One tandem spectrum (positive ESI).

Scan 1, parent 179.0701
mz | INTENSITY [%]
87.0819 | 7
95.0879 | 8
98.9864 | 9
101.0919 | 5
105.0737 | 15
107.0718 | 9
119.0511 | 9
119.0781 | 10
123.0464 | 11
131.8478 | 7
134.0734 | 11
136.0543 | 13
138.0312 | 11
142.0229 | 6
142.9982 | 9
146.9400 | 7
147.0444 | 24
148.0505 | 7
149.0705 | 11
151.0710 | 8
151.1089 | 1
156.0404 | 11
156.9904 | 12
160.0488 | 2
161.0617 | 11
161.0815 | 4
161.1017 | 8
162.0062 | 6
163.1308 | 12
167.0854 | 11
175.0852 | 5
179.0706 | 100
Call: Ion C10H11O3+, likely [M+H]+ of C10H10O3; structure open. Observed at 3.1 min.

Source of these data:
Organism: Homo sapiens
MS platform: maXis
Preparation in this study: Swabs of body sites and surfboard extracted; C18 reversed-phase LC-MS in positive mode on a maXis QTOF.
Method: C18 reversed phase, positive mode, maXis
Material: skin swab: Eye
Dataset: Surferbiome Ireland
Repository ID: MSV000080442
